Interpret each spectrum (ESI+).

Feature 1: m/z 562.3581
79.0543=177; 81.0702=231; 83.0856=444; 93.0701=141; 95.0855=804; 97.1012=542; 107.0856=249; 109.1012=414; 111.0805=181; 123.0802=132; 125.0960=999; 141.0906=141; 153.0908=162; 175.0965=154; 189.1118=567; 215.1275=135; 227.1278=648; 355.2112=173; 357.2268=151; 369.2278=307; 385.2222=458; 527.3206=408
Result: Best ion formula, uncertain: C28H52NO10+. Retention 5.3 min.
Annotated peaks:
  79.0543 C6H7+
  81.0702 C6H9+
  83.0856 C6H11+
  93.0701 C7H9+
  95.0855 C7H11+
  97.1012 C7H13+
  107.0856 C8H11+
  109.1012 C8H13+
  111.0805 C7H11O+
  123.0802 C8H11O+
  141.0906 C8H13O2+
  153.0908 C9H13O2+
  175.0965 C8H15O4+
  189.1118 C9H17O4+
  215.1275 C11H19O4+
  227.1278 C12H19O4+
  355.2112 C19H31O6+
  357.2268 C19H33O6+
  369.2278 C20H33O6+
  385.2222 C20H33O7+
  527.3206 C28H47O9+

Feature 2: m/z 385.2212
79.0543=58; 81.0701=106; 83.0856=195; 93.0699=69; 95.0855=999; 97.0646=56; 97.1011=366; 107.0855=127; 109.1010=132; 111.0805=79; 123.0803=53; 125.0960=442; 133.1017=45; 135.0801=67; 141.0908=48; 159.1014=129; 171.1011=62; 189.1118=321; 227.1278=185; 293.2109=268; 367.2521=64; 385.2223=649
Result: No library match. Ranked ion formulas (unconfirmed): C20H33O7+ (97% of fragment height). Small ions: 159.1014 C8H15O3+, 123.0803 C8H11O+, 111.0805 C7H11O+, 109.1010 C8H13+, 107.0855 C8H11+, 97.1011 C7H13+, 97.0646 C6H9O+, 95.0855 C7H11+, 93.0699 C7H9+, 83.0856 C6H11+, 81.0701 C6H9+, 79.0543 C6H7+. Retention 5.3 min.

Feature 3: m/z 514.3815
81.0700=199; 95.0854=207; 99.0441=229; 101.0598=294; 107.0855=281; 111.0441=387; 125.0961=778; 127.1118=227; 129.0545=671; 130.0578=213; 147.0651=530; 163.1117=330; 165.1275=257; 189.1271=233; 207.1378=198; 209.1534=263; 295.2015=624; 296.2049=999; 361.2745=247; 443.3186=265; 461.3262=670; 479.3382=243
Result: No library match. Formula: undetermined. Small ions: 165.1275 C11H17O+, 163.1117 C11H15O+, 129.0545 C6H9O3+, 127.1118 C8H15O+, 111.0441 C6H7O2+, 107.0855 C8H11+, 101.0598 C5H9O2+, 99.0441 C5H7O2+, 95.0854 C7H11+, 81.0700 C6H9+. Retention 5.3 min.

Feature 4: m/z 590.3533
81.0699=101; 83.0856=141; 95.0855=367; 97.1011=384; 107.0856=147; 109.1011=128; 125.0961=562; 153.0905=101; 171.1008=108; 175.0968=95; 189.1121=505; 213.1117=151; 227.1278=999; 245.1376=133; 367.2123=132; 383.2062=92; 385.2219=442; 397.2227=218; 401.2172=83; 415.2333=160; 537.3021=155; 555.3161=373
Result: Best ion formula, uncertain: C29H52NO11+. Another ion of the same compound would help confirm this. Confidence 0.51. Retention 5.3 min.
Annotated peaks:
  81.0699 C6H9+
  83.0856 C6H11+
  95.0855 C7H11+
  97.1011 C7H13+
  107.0856 C8H11+
  109.1011 C8H13+
  153.0905 C9H13O2+
  171.1008 C9H15O3+
  175.0968 C8H15O4+
  189.1121 C9H17O4+
  213.1117 C11H17O4+
  227.1278 C12H19O4+
  245.1376 C12H21O5+
  367.2123 C20H31O6+
  383.2062 C20H31O7+
  385.2219 C20H33O7+
  397.2227 C21H33O7+
  401.2172 C20H33O8+
  415.2333 C21H35O8+
  555.3161 C29H47O10+

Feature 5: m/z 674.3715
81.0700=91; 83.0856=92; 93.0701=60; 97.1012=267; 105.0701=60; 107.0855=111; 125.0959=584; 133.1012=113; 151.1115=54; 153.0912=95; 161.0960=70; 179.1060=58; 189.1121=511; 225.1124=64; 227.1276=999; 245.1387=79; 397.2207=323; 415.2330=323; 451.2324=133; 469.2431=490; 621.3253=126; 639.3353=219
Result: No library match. Ranked ion formulas (unconfirmed): C33H56NO13+ (100% of fragment height). Precursor loses H2O + NH3 to 639.3353. Small ions: 151.1115 C10H15O+, 133.1012 C10H13+, 107.0855 C8H11+, 105.0701 C8H9+, 97.1012 C7H13+, 93.0701 C7H9+, 83.0856 C6H11+, 81.0700 C6H9+. Retention 5.4 min.

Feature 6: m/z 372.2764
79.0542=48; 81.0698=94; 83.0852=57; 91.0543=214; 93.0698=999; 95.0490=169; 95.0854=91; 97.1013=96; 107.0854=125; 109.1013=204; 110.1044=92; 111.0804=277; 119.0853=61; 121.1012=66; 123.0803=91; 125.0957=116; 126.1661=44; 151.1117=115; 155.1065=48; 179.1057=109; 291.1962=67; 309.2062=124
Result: Best ion formula, uncertain: C20H38NO5+. This scan alone may not settle the call. Confidence 0.64. Retention 5.4 min.
Annotated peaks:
  79.0542 C6H7+
  81.0698 C6H9+
  83.0852 C6H11+
  91.0543 C7H7+
  93.0698 C7H9+
  95.0490 C6H7O+
  95.0854 C7H11+
  97.1013 C7H13+
  107.0854 C8H11+
  109.1013 C8H13+
  111.0804 C7H11O+
  119.0853 C9H11+
  123.0803 C8H11O+
  151.1117 C10H15O+
  155.1065 C9H15O2+
  179.1057 C11H15O2+
  291.1962 C18H27O3+
  309.2062 C18H29O4+

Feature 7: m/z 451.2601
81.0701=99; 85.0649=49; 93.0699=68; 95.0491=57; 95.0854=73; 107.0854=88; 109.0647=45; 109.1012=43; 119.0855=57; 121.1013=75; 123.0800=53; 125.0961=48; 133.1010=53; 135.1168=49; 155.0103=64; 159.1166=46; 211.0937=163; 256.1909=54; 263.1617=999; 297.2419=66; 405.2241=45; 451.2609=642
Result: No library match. Ranked ion formulas (unconfirmed): C22H40N2NaO4S+ (96% of fragment height). Small ions: 133.1010 C10H13+, 119.0855 C9H11+, 107.0854 C8H11+, 95.0854 C7H11+, 95.0491 C6H7O+, 93.0699 C7H9+, 81.0701 C6H9+. Retention 5.4 min.

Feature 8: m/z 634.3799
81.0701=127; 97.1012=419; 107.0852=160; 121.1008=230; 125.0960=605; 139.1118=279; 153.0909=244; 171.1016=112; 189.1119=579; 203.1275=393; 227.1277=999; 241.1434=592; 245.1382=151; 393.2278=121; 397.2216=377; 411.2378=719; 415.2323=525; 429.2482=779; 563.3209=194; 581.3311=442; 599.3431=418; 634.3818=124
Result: Best ion formula, uncertain: C31H56NO12+. Retention 5.4 min.
Annotated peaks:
  81.0701 C6H9+
  97.1012 C7H13+
  107.0852 C8H11+
  139.1118 C9H15O+
  153.0909 C9H13O2+
  171.1016 C9H15O3+
  189.1119 C9H17O4+
  203.1275 C10H19O4+
  227.1277 C12H19O4+
  241.1434 C13H21O4+
  245.1382 C12H21O5+
  397.2216 C21H33O7+
  411.2378 C22H35O7+
  415.2323 C21H35O8+
  429.2482 C22H37O8+
  563.3209 C31H47O9+
  581.3311 C31H49O10+
  599.3431 C31H51O11+
  634.3818 precursor

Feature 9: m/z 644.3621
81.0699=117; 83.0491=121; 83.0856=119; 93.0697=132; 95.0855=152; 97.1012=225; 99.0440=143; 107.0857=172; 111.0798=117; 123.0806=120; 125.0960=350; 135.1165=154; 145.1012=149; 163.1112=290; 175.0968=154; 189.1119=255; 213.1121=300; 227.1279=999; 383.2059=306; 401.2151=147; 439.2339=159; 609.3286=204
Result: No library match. Ranked ion formulas (unconfirmed): C32H54NO12+ (100% of fragment height). Small ions: 145.1012 C11H13+, 135.1165 C10H15+, 123.0806 C8H11O+, 107.0857 C8H11+, 99.0440 C5H7O2+, 97.1012 C7H13+, 95.0855 C7H11+, 93.0697 C7H9+, 83.0856 C6H11+, 83.0491 C5H7O+, 81.0699 C6H9+. Retention 5.4 min.

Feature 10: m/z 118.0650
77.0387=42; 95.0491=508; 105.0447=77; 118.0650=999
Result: Best ion formula, uncertain: C8H8N+. Retention 5.4 min.

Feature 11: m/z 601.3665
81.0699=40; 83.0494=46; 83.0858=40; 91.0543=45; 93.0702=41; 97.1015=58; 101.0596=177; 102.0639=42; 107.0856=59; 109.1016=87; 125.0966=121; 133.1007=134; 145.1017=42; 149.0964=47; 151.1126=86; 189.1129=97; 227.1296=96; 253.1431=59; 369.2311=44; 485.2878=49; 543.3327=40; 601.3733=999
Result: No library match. Formula: undetermined. Small ions: 149.0964 C10H13O+, 145.1017 C11H13+, 133.1007 C10H13+, 109.1016 C8H13+, 107.0856 C8H11+, 101.0596 C5H9O2+, 97.1015 C7H13+, 93.0702 C7H9+, 91.0543 C7H7+, 83.0858 C6H11+, 83.0494 C5H7O+, 81.0699 C6H9+. Retention 5.4 min.

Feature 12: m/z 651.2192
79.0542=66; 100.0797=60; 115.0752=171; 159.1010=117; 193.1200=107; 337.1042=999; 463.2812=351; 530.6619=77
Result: Best ion formula, uncertain: C36H36NaO10+. Confidence 0.69. Retention 5.4 min.
Annotated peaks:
  79.0542 C6H7+
  115.0752 C6H11O2+
  159.1010 C8H15O3+
  193.1200 C10H18NaO2+
  337.1042 C18H18NaO5+

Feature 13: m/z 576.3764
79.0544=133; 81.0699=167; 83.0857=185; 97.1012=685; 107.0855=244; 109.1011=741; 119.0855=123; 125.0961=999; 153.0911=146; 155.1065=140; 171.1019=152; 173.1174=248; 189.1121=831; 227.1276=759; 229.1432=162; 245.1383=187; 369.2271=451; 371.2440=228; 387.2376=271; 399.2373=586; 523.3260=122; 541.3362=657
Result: Best ion formula, uncertain: C29H54NO10+. Retention 5.5 min.
Annotated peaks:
  79.0544 C6H7+
  81.0699 C6H9+
  83.0857 C6H11+
  97.1012 C7H13+
  107.0855 C8H11+
  109.1011 C8H13+
  119.0855 C9H11+
  153.0911 C9H13O2+
  155.1065 C9H15O2+
  171.1019 C9H15O3+
  173.1174 C9H17O3+
  189.1121 C9H17O4+
  227.1276 C12H19O4+
  229.1432 C12H21O4+
  245.1383 C12H21O5+
  369.2271 C20H33O6+
  371.2440 C20H35O6+
  387.2376 C20H35O7+
  399.2373 C21H35O7+
  523.3260 C29H47O8+
  541.3362 C29H49O9+

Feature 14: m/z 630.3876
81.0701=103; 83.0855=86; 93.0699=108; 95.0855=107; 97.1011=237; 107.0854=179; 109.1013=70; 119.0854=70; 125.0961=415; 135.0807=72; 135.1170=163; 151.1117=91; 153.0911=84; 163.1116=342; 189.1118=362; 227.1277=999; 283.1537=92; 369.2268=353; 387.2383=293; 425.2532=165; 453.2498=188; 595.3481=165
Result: Ion C32H56NO11+, likely [M+NH4]+ of C32H52O11; structure open. Confidence 0.75. Retention 5.5 min.
Annotated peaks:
  81.0701 C6H9+
  83.0855 C6H11+
  93.0699 C7H9+
  95.0855 C7H11+
  97.1011 C7H13+
  107.0854 C8H11+
  109.1013 C8H13+
  119.0854 C9H11+
  135.0807 C9H11O+
  135.1170 C10H15+
  151.1117 C10H15O+
  153.0911 C9H13O2+
  163.1116 C11H15O+
  189.1118 C9H17O4+
  227.1277 C12H19O4+
  283.1537 C15H23O5+
  369.2268 C20H33O6+
  387.2383 C20H35O7+
  425.2532 C23H37O7+
  453.2498 C24H37O8+
  595.3481 C32H51O10+

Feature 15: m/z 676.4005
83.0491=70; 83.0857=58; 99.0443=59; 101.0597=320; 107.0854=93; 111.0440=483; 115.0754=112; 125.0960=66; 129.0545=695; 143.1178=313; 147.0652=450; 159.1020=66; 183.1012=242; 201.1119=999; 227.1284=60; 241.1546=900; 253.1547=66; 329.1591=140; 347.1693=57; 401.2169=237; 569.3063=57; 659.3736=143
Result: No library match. Ranked ion formulas (unconfirmed): C32H58N3O12+ (100% of fragment height). Precursor loses NH3 to 659.3736. Small ions: 159.1020 C8H15O3+, 147.0652 C6H11O4+, 143.1178 C7H15N2O+, 129.0545 C6H9O3+, 115.0754 C6H11O2+, 111.0440 C6H7O2+, 107.0854 C8H11+, 101.0597 C5H9O2+, 99.0443 C5H7O2+, 83.0857 C6H11+, 83.0491 C5H7O+. Retention 5.5 min.

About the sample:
Species named by the depositors: Homo sapiens
Mass spectrometer: Q Exactive
Setting: house
Extract: ethanol
Material: surface swab
Project: Homechem LCMS data
